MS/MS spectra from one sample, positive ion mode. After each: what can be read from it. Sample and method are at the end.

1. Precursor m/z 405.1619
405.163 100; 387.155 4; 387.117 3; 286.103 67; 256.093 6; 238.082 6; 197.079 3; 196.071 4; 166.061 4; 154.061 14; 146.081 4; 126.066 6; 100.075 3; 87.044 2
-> Tentative formulas, best first: C15H25N4O9+ (score 0.68, explains 91%). Top candidate: [M+H]+ of C15H24N4O9. Under C15H25N4O9+: assigned ions: 286.103 C11H16N3O6+, 256.093 C10H14N3O5+, 238.082 C10H12N3O4+, 196.071 C8H10N3O3+, 166.061 C7H8N3O2+, 154.061 C6H8N3O2+, 146.081 C6H12NO3+, 126.066 C5H8N3O+, 100.075 C5H10NO+. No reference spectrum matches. RT = 2.7 min

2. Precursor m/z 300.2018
284.178 46; 241.119 28; 213.091 10; 178.115 16; 140.070 11; 134.089 33; 133.086 38 C6H13O3+; 111.044 11 C6H7O2+; 98.060 56; 90.063 43; 89.059 100 C4H9O2+; 83.049 12 C5H7O+; 74.060 14; 70.065 11
-> Best ion formula, uncertain: C12H30NO7+. Another ion of the same compound would help confirm this. RT = 2.7 min

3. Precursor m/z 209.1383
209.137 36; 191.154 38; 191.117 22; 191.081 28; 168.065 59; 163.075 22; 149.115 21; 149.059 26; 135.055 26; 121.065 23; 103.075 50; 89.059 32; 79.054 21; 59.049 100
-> Likely formula C9H20O5 ([M+H]+, ion C9H21O5+). RT = 2.7 min

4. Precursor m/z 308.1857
308.185 100 C17H26NO4+ (precursor); 291.133 2; 290.174 3 C17H24NO3+; 290.138 4; 290.120 2; 290.101 4; 280.117 1; 276.122 2; 262.107 2; 248.127 2 C14H18NO3+; 248.091 2; 244.096 2; 234.112 2 C13H16NO3+; 173.095 2 C12H13O+
-> Best ion formula, uncertain: C17H26NO4+. This scan alone may not settle the call. RT = 2.7 min.
Structure candidates for C17H25NO4 [M+H]+, most likely first: 11% CC(C)CC(CC(=O)C(O)C(N)Cc1ccccc1)C(=O)O; 89% other

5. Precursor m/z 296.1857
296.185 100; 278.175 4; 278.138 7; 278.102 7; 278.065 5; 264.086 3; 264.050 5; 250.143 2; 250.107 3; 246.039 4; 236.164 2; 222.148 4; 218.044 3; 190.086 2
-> Best ion formula, uncertain: C16H26NO4+. This scan alone may not settle the call. RT = 2.7 min

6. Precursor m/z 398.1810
398.182 100 C19H28NO8+ (precursor); 381.121 14; 380.170 34 C19H26NO7+; 380.134 21; 380.098 7; 363.107 11; 362.160 12; 362.124 11; 352.139 7 C17H22NO7+; 345.134 9 C19H21O6+; 345.096 8; 317.102 9 C17H17O6+; 183.028 9 C8H7O5+; 127.039 12 C6H7O3+
-> Best ion formula, uncertain: C19H28NO8+. This spectrum alone may not be enough to confirm it. RT = 2.8 min

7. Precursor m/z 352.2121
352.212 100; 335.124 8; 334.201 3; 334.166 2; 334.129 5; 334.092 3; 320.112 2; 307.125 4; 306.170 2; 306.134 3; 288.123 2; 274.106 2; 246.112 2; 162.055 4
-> Best ion formula, uncertain: C19H30NO5+. Another ion of the same compound would help confirm this. RT = 2.8 min

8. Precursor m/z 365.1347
365.134 100 C17H21N2O7+ (precursor); 347.161 20; 347.124 25 C17H19N2O6+; 333.145 16; 333.108 11 C16H17N2O6+; 329.113 5 C17H17N2O5+; 319.129 10 C16H19N2O5+; 315.134 12; 305.150 6; 305.113 25 C15H17N2O5+; 301.106 5; 287.103 6 C15H15N2O4+; 277.118 5 C14H17N2O4+; 213.091 5 C14H13O2+
-> Best ion formula, uncertain: C17H21N2O7+. RT = 2.8 min

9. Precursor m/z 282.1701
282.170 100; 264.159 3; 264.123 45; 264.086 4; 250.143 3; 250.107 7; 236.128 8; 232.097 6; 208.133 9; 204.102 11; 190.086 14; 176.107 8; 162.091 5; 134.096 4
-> Likely formula C15H23NO4 ([M+H]+, ion C15H24NO4+). RT = 2.8 min

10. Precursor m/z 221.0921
221.092 100 C11H13N2O3+ (precursor); 203.118 5; 196.097 17; 178.086 18 C10H12NO2+; 175.075 3; 161.096 2; 161.059 2 C10H9O2+; 147.080 3 C10H11O+; 133.101 2 C10H13+; 122.096 3 C8H12N+; 119.085 3 C9H11+; 108.044 2 C6H6NO+; 105.070 3 C8H9+; 91.054 2 C7H7+
-> Best ion formula, uncertain: C11H13N2O3+. RT = 2.8 min

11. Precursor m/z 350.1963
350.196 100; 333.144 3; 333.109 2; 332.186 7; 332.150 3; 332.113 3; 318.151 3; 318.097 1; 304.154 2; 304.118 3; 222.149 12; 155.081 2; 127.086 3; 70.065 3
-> Precursor loses H2O to 332.186, C2H6O to 304.154. Fragments with one fitting formula: 155.081 C7H11N2O2+, 127.086 C6H11N2O+, 70.065 C4H8N+. Possible markers: 70.065 (proline immonium). No formula scored well. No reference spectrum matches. RT = 2.8 min

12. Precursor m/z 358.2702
358.270 100 C18H36N3O4+ (precursor); 341.243 14 C18H33N2O4+; 341.122 12; 340.174 10; 323.112 18; 323.076 9; 305.102 10; 277.107 10; 245.186 25 C12H25N2O3+; 228.159 26 C12H22NO3+; 227.175 12 C12H23N2O2+; 195.122 15; 114.091 27 C6H12NO+; 70.065 11 C4H8N+
-> [M+H]+ of C18H35N3O4; best candidate, uncertain: 6-[6-(6-aminohexanoylamino)hexanoylamino]hexanoic acid, NCCCCCC(=O)NCCCCCC(=O)NCCCCCC(=O)O. RT = 2.8 min.
Structure candidates for C18H35N3O4 [M+H]+, most likely first: 50% 6-[6-(6-aminohexanoylamino)hexanoylamino]hexanoic acid, NCCCCCC(=O)NCCCCCC(=O)NCCCCCC(=O)O; 50% other

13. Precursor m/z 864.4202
864.421 67 C36H62N7O17+ (precursor); 761.358 46; 729.332 17; 647.326 28 C31H51O14+; 544.262 39; 473.225 24; 401.204 17 C19H31NO8+•; 361.208 20 C15H29N4O6+; 330.166 66; 253.118 19; 187.107 100 C8H15N2O3+; 144.065 18 C6H10NO3+; 142.086 29 C7H12NO2+; 138.055 22 C7H8NO2+
-> Likely formula C36H61N7O17 ([M+H]+, ion C36H62N7O17+). RT = 2.9 min

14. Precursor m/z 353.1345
353.135 100 C16H21N2O7+ (precursor); 336.107 12 C16H18NO7+; 335.160 33; 335.124 45 C16H19N2O6+; 335.087 32; 321.145 22; 321.108 19 C15H17N2O6+; 307.129 16 C15H19N2O5+; 293.113 14 C14H17N2O5+; 292.081 44 C14H14NO6+; 275.139 12 C15H19N2O3+; 275.103 12 C14H15N2O4+; 261.087 17 C13H13N2O4+; 217.097 15 C12H13N2O2+
-> Best ion formula, uncertain: C16H21N2O7+. RT = 2.9 min

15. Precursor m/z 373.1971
373.197 100 C17H29N2O7+ (precursor); 358.173 6 C16H26N2O7+•; 355.121 7; 314.183 9 C15H26N2O5+•; 271.129 13 C12H19N2O5+; 260.196 4; 227.139 13 C11H19N2O3+; 186.100 6; 129.102 17 C6H13N2O+; 111.044 4 C6H7O2+; 86.096 5 C5H12N+; 84.080 4 C5H10N+; 72.080 4 C4H10N+; 70.065 4 C4H8N+
-> Best ion formula, uncertain: C17H29N2O7+. RT = 2.9 min

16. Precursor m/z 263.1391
263.139 100 C14H19N2O3+ (precursor); 245.128 12 C14H17N2O2+; 245.092 5; 245.055 14; 231.113 6 C13H15N2O2+; 217.097 3 C12H13N2O2+; 217.086 4 C13H13O3+; 215.117 4 C13H15N2O+; 203.118 5 C12H15N2O+; 203.081 3 C11H11N2O2+; 203.070 3 C12H11O3+; 175.075 3 C11H11O2+; 120.080 5 C8H10N+; 116.070 3 C5H10NO2+
-> Likely formula C14H18N2O3 ([M+H]+, ion C14H19N2O3+). This scan alone may not settle the call. RT = 2.9 min

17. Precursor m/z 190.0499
190.050 35 C10H8NO3+ (precursor); 162.091 6; 162.055 100 C9H8NO2+; 147.068 2; 116.049 2
-> [M+H]+ of C10H7NO3; best candidate, uncertain: Kynurenic acid, O=C(O)c1cc(=O)c2ccccc2[nH]1. RT = 2.9 min.
Structure candidates for C10H7NO3 [M+H]+, most likely first: 59% Kynurenic acid, O=C(O)c1cc(=O)c2ccccc2[nH]1; 5% 8-hydroxy-2-quinolinecarboxylic acid, O=C(O)c1ccc2cccc(O)c2n1; 36% other

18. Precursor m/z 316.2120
285.145 4; 285.123 2; 253.119 4; 129.110 3; 128.107 4; 124.120 20; 123.117 17 C9H15+; 115.039 6 C5H7O3+; 103.094 42; 102.091 100 C5H12NO+; 84.080 4 C5H10N+; 82.073 4; 81.070 7 C6H9+; 62.060 8 C2H8NO+
-> Likely formula C16H29NO5 ([M+H]+, ion C16H30NO5+). RT = 2.9 min.
Structure candidates for C16H29NO5 [M+H]+, most likely first: 11% COC(=O)CCC(=O)OCCN1C(C)(C)CC(O)CC1(C)C; 3% CC1(C)CC(OC(=O)CCCC(=O)O)CC(C)(C)N1CCO (in silico); 3% COC(=O)CCC(=O)OC1CC(C)(C)N(CCO)C(C)(C)C1 (in silico); 83% other

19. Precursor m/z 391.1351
373.140 23; 274.092 23 C11H16NO7+; 243.097 60 C10H15N2O5+; 215.103 17 C9H15N2O4+; 199.071 16 C8H11N2O4+; 196.060 65 C9H10NO4+; 173.092 19 C7H13N2O3+; 172.060 32 C7H10NO4+; 168.065 100 C8H10NO3+; 150.055 18 C8H8NO2+; 128.070 16 C6H10NO2+; 116.070 36 C5H10NO2+; 90.055 21 C3H8NO2+; 84.044 14 C4H6NO+
-> Best ion formula, uncertain: C15H23N2O10+. RT = 2.9 min

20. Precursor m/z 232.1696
232.169 100 C15H22NO+ (precursor); 217.093 3; 214.159 19 C15H20N+; 186.127 15 C13H16N+; 172.133 3; 172.112 14 C12H14N+; 158.096 7 C11H12N+; 154.050 2; 151.075 2; 134.096 6 C9H12N+; 126.055 3; 101.059 9; 84.044 3 C4H6NO+; 59.049 6 C3H7O+
-> Likely formula C15H21NO ([M+H]+, ion C15H22NO+). RT = 3.0 min

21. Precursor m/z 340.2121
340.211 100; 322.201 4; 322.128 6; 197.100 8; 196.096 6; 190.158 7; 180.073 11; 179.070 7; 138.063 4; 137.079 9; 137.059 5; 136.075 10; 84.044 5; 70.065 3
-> Precursor loses H2O to 322.201. Fragments with one fitting formula: 136.075 C8H10NO+, 84.044 C4H6NO+, 70.065 C4H8N+. Possible markers: 136.075 (tyrosine immonium), 84.044 (glutamate or glutamine fragment), 70.065 (proline immonium). No formula scored well. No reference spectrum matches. RT = 3.0 min

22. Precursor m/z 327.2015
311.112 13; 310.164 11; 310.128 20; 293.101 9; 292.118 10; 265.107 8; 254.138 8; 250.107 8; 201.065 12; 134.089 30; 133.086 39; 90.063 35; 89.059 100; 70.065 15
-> Fragments with one fitting formula: 133.086 C6H13O3+, 89.059 C4H9O2+, 70.065 C4H8N+. Possible markers: 133.086 (polyethylene glycol unit), 89.059 (polyethylene glycol unit), 70.065 (proline immonium). No formula scored well. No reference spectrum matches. RT = 3.0 min

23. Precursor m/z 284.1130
284.112 67 C13H18NO6+ (precursor); 266.211 41; 266.150 27; 266.137 15; 266.102 100 C13H16NO5+; 254.174 13; 238.107 34 C12H16NO4+; 220.096 13 C12H14NO3+; 210.148 27; 192.101 33 C11H14NO2+; 151.075 13 C9H11O2+; 107.085 19 C8H11+; 98.096 17 C6H12N+; 60.044 26 C2H6NO+
-> Likely formula C13H17NO6 ([M+H]+, ion C13H18NO6+). RT = 3.0 min

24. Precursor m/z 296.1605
296.163 100 C14H22N3O4+ (precursor); 250.144 97; 238.107 42 C12H16NO4+; 208.133 43 C12H18NO2+; 192.102 38 C11H14NO2+; 191.106 35 C12H15O2+; 165.091 64 C10H13O2+; 162.102 49 C9H12N3+; 160.075 15 C10H10NO+; 149.096 64 C10H13O+; 133.065 15 C9H9O+; 132.081 23 C9H10N+; 105.070 21 C8H9+; 74.023 33 C2H4NO2+
-> Best ion formula, uncertain: C14H22N3O4+. RT = 3.0 min

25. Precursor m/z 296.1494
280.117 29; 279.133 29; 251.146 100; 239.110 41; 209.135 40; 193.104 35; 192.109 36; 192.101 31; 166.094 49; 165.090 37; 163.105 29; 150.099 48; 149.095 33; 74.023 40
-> The ion is C15H22NO5+. This scan alone may not settle the call. Much of the strong signal is not assigned to this ion. RT = 3.0 min

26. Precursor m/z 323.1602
323.159 100 C16H23N2O5+ (precursor); 306.095 6; 305.148 21 C16H21N2O4+; 305.112 18; 291.132 23 C15H19N2O4+; 291.096 8; 277.118 7 C14H17N2O4+; 273.122 11 C15H17N2O3+; 263.138 7 C14H19N2O3+; 238.130 5 C12H18N2O3+•; 237.122 7 C12H17N2O3+; 234.111 5 C13H16NO3+; 231.112 6 C13H15N2O2+; 205.096 6 C11H13N2O2+
-> Best ion formula, uncertain: C16H23N2O5+. RT = 3.1 min

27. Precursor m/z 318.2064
318.205 100 C19H28NO3+ (precursor); 300.195 3 C19H26NO2+; 300.159 2; 300.122 1; 300.104 7; 283.117 1; 273.123 1; 272.127 1; 265.106 1; 258.111 1; 244.132 1 C15H18NO2+; 219.133 1; 122.059 1 C7H8NO+; 72.080 3 C4H10N+
-> Best ion formula, uncertain: C19H28NO3+. RT = 3.1 min

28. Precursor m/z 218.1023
183.101 100; 165.091 23; 158.081 15 C7H12NO3+; 155.106 17; 154.050 12 C7H8NO3+; 147.121 12; 144.065 72 C6H10NO3+; 126.055 14 C6H8NO2+; 123.080 13 C8H11O+; 116.070 33 C5H10NO2+; 99.044 67 C5H7O2+; 98.060 19 C5H8NO+; 86.096 15 C5H12N+; 84.044 52 C4H6NO+
-> Likely formula C9H15NO5 ([M+H]+, ion C9H16NO5+). Likely class: Carboxylic acids and derivatives. RT = 3.1 min.
Structure candidates for C9H15NO5 [M+H]+, most likely first: 45% dimethyl (2S)-2-acetamidopentanedioate, COC(=O)CCC(NC(C)=O)C(=O)OC; 16% 2-(butanoylamino)pentanedioic acid, CCCC(=O)NC(CCC(=O)O)C(=O)O; 39% other

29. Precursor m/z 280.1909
264.158 63 C15H22NO3+; 264.122 79; 264.086 52; 250.106 100; 236.127 31 C13H18NO3+; 222.148 28 C13H20NO2+; 222.111 33 C12H16NO3+; 222.075 25; 218.117 39 C13H16NO2+; 208.133 32 C12H18NO2+; 204.101 37; 190.085 49; 176.106 31 C11H14NO+; 134.096 34 C9H12N+
-> Best ion formula, uncertain: C16H26NO3+. RT = 3.1 min

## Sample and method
MS platform: Orbitrap Fusion Lumos
Study design: Interlaboratory comparison of LC-MS analysis of marine dissolved organic matter and algal (Synechococcus) extracts. Samples are algal extract (A), marine DOM matrix (M) and mixtures of the two at different ratios, run in replicates alongside blanks and a QC mix.
Run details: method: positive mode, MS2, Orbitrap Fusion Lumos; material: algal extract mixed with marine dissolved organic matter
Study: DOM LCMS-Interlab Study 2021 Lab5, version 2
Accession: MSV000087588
